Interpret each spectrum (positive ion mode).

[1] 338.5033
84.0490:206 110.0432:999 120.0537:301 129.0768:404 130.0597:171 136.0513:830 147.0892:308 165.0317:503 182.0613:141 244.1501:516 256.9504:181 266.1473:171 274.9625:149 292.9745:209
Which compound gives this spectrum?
Unassigned. Retention 4.4 min.

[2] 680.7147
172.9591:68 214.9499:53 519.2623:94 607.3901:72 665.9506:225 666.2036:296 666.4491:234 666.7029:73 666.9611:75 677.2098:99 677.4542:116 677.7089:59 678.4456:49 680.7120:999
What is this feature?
Likely inorganic or metal-containing ion. A better scan would help confirm this. Confidence 0.78. Retention 7.2 min.

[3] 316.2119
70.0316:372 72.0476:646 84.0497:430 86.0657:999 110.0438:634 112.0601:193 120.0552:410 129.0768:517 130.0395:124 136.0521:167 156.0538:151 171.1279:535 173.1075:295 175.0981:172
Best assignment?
By mass alone: 173.1075 C11H13N2+, 130.0395 C7H4N3+. Retention 1.5 min.

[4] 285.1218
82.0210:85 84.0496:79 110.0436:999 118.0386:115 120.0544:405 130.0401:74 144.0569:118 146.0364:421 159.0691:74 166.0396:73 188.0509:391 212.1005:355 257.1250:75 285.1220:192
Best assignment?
Unassigned. Retention 0.7 min.

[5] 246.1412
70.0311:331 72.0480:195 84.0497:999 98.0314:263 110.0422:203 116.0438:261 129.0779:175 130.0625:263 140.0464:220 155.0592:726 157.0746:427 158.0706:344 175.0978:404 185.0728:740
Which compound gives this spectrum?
No annotation. Retention 0.2 min.

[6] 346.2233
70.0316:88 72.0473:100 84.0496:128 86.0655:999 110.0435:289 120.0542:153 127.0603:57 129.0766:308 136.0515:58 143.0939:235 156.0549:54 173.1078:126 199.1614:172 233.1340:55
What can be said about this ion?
By mass alone: 173.1078 C11H13N2+, 156.0549 C9H6N3+. Retention 1.6 min.

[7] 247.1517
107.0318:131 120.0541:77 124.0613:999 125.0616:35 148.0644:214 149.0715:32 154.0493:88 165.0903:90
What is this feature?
No confident match or formula. Retention 9.4 min.

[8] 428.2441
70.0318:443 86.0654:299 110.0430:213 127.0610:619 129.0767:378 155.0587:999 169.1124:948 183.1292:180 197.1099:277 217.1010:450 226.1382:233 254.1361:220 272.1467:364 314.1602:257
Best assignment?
Not annotated. Retention 1.2 min.

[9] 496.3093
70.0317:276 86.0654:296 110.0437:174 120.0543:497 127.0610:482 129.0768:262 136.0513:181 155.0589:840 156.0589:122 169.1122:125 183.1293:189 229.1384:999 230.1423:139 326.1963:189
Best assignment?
Not annotated. Retention 3.0 min.

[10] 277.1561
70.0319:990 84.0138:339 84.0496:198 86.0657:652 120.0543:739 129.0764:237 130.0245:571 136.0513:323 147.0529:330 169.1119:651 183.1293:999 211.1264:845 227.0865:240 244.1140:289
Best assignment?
No annotation. Retention 2.6 min.

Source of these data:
Sample origin: Paenibacillus
Mass spectrometer: impact HD
Time: 48 h
Medium: Nutrient Broth
Material: bacterial culture extract
Data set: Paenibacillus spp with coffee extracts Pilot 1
